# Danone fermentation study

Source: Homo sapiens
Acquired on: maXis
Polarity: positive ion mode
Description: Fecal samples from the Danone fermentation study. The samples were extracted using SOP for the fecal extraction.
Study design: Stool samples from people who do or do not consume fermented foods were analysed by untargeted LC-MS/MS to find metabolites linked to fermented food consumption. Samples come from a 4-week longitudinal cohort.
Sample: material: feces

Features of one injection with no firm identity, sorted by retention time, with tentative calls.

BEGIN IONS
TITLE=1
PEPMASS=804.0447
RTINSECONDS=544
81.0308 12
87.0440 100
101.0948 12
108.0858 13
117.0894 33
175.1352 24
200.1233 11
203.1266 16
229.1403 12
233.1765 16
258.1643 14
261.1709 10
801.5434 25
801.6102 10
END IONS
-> Small ions: 87.0440 C4H7O2+.

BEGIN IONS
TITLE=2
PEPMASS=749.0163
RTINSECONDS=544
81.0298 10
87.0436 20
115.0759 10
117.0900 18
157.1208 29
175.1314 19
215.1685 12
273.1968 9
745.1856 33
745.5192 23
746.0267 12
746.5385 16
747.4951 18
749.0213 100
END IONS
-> Small ions: 115.0759 C6H11O2+, 87.0436 C4H7O2+.

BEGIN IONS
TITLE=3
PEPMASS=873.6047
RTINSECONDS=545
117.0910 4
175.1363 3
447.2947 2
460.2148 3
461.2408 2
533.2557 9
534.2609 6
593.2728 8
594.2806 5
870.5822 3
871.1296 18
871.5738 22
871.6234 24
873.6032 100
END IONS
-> Small ions: 117.0910 C6H13O2+.

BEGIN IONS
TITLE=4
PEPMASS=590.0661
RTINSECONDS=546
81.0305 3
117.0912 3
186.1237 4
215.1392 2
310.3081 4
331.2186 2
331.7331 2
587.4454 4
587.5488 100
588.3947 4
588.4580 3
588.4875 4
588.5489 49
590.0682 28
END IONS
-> Reads as inorganic or metal-containing ion. This scan alone may not settle the call.

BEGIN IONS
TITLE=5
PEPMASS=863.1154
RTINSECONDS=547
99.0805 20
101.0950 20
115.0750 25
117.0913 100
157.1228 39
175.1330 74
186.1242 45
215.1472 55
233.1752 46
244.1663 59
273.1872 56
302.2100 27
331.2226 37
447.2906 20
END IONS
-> Small ions: 157.1228 C9H17O2+, 117.0913 C6H13O2+, 115.0750 C6H11O2+, 99.0805 C6H11O+.

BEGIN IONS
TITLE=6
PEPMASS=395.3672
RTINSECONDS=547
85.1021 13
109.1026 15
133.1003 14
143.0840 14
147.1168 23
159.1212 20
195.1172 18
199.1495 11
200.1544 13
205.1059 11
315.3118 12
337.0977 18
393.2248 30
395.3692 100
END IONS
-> Small ions: 147.1168 C11H15+, 133.1003 C10H13+.

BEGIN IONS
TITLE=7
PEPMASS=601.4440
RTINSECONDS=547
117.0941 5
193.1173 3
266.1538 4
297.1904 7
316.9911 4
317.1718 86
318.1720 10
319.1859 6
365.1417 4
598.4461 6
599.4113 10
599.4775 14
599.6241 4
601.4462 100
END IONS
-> Ion formula probably C37H61O6+. This scan alone may not settle the call.

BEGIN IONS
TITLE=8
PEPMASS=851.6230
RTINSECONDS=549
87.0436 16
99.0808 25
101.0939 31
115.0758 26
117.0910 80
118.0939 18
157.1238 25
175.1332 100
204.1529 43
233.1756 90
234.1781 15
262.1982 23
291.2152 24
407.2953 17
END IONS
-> Small ions: 117.0910 C6H13O2+, 115.0758 C6H11O2+, 99.0808 C6H11O+, 87.0436 C4H7O2+.

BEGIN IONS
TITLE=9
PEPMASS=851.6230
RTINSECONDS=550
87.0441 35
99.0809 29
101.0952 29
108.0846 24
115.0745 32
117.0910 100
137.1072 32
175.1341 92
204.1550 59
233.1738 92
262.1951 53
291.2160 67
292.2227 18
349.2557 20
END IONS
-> Small ions: 137.1072 C8H13N2+, 117.0910 C6H13O2+, 99.0809 C6H11O+, 87.0441 C4H7O2+.

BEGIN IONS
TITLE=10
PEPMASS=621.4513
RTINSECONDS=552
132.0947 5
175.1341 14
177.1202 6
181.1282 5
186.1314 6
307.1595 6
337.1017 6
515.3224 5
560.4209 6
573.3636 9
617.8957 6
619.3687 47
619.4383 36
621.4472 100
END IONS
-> Ion formula probably C38H62NaO5+. This ion alone may not settle the call.

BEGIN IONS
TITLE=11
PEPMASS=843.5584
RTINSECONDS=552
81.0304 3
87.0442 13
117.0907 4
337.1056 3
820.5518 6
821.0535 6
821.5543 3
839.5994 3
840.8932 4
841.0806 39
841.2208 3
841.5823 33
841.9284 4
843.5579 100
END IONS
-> Small ions: 117.0907 C6H13O2+, 87.0442 C4H7O2+.

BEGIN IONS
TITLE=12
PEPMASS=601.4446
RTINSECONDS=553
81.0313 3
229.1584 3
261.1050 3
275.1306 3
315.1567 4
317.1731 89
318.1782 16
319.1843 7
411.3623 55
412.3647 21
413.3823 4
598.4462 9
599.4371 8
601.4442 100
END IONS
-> Ion formula probably C37H61O6+. This scan alone may not settle the call.
Annotated peaks: 601.4442 precursor; 411.3623 C29H47O+ (C8H14O5 lost); 317.1731 C19H25O4+

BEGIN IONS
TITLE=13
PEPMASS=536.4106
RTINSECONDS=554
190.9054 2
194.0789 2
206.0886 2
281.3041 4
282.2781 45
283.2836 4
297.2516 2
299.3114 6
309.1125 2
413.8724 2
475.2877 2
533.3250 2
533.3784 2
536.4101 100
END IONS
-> Ion formula probably C35H54NO3+. This scan alone may not settle the call.
Annotated peaks: 536.4101 precursor; 282.2781 C18H36NO+

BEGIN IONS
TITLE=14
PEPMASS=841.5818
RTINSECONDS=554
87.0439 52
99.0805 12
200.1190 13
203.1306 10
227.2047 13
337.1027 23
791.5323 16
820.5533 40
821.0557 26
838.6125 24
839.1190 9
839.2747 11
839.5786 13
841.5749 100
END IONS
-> Small ions: 99.0805 C6H11O+, 87.0439 C4H7O2+.

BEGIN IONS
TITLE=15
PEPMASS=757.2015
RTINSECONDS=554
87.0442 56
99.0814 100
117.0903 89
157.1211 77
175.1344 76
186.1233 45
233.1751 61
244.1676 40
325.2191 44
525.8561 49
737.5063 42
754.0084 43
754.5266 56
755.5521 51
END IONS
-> Small ions: 87.0442 C4H7O2+.

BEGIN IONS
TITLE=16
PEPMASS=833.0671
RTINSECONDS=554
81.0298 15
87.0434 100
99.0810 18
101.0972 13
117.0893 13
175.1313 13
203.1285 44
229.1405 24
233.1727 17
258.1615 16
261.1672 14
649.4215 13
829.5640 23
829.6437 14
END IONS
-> Small ions: 99.0810 C6H11O+, 87.0434 C4H7O2+.

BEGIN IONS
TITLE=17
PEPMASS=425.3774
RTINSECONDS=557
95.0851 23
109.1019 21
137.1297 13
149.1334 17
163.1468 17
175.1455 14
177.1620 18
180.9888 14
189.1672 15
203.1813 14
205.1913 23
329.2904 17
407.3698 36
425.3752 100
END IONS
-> Composition C30H49O+; not identified further.

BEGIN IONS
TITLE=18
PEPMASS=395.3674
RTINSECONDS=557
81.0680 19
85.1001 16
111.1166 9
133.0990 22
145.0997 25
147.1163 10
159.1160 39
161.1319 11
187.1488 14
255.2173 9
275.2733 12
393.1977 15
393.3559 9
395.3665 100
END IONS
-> Ion formula probably C29H47+.

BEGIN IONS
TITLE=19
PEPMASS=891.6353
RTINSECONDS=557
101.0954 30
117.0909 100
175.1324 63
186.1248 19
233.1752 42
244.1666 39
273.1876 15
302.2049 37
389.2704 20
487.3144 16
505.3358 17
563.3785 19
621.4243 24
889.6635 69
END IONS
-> Small ions: 117.0909 C6H13O2+.

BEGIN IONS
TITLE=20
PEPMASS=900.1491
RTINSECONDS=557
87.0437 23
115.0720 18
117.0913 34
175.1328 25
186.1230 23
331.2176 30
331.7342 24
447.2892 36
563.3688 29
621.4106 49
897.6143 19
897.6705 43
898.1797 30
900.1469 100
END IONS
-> Small ions: 117.0913 C6H13O2+, 87.0437 C4H7O2+.

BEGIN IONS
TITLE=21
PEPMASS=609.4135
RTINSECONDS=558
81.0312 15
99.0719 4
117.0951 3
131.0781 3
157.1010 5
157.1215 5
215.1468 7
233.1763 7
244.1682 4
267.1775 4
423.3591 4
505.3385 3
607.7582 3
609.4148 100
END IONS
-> Small ions: 157.1010 C12H13+.

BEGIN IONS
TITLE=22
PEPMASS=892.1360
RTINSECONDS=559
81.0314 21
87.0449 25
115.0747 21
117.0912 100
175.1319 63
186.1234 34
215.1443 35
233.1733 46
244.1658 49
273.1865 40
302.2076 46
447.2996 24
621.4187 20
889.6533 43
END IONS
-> Small ions: 117.0912 C6H13O2+.

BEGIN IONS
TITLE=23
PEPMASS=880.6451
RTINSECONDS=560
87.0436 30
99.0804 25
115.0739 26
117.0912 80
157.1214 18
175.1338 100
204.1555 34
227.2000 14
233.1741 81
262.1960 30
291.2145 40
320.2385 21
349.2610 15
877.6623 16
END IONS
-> Small ions: 117.0912 C6H13O2+, 99.0804 C6H11O+, 87.0436 C4H7O2+.

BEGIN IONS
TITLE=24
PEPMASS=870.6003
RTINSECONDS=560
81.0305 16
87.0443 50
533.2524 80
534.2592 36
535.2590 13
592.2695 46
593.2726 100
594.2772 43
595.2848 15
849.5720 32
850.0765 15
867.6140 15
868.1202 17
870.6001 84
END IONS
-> Small ions: 87.0443 C4H7O2+.

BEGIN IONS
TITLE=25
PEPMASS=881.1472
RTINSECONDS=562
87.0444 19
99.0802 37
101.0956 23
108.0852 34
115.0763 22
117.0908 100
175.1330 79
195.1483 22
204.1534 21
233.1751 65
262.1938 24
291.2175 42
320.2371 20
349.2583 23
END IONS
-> Small ions: 117.0908 C6H13O2+, 99.0802 C6H11O+, 87.0444 C4H7O2+.

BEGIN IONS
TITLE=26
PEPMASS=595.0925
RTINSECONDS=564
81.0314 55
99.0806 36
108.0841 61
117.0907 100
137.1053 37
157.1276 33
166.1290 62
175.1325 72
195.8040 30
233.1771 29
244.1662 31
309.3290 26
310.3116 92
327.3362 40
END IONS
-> Small ions: 117.0907 C6H13O2+, 99.0806 C6H11O+.

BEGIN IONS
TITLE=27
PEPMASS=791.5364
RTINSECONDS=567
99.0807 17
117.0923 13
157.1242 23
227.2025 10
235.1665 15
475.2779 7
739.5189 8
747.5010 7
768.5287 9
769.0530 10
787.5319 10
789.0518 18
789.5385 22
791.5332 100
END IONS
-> Small ions: 99.0807 C6H11O+.

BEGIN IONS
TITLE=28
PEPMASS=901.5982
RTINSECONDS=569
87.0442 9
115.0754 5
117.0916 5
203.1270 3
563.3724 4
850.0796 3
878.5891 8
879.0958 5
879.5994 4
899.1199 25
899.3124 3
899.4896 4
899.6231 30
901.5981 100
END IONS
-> Small ions: 117.0916 C6H13O2+, 115.0754 C6H11O2+, 87.0442 C4H7O2+.

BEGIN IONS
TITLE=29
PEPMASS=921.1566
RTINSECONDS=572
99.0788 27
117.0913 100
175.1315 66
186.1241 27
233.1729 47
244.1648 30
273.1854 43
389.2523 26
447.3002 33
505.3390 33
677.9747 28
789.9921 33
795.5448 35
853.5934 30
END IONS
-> Small ions: 117.0913 C6H13O2+.
